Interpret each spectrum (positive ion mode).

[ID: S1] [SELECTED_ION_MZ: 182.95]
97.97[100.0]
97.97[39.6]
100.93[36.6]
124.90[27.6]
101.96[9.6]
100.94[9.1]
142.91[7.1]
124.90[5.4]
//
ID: Likely inorganic or metal-containing ion. RT = 4 s

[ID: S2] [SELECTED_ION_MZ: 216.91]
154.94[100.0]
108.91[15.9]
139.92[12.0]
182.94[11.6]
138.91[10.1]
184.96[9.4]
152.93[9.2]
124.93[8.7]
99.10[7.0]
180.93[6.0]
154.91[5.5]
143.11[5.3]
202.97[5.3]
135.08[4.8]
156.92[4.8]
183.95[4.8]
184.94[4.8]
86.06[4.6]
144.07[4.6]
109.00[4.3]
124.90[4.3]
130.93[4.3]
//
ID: Likely inorganic or metal-containing ion. RT = 29 s

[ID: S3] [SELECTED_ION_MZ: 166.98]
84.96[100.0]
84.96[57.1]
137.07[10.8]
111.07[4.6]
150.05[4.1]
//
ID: Likely inorganic or metal-containing ion. RT = 45 s

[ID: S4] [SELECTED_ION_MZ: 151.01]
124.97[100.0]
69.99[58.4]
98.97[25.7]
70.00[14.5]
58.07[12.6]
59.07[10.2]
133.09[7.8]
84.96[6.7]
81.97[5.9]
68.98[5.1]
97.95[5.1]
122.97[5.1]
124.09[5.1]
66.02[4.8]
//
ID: Likely inorganic or metal-containing ion. RT = 494 s

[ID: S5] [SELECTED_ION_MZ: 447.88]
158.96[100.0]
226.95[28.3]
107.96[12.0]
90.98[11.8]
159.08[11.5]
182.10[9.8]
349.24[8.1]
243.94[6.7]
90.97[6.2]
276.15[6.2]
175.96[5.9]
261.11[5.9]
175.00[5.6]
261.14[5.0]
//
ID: Likely inorganic or metal-containing ion. RT = 990 s

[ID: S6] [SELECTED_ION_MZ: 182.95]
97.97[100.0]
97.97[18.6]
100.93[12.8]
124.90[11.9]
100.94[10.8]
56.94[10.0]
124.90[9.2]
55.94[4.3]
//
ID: Likely inorganic or metal-containing ion. RT = 1197 s

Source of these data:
Source given for the study: cover crops
Preparation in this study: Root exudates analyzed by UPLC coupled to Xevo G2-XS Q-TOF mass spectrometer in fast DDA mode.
Sample metadata: material: root exudate
Study: CoverCrop RootExudates LCMS/MS DDA
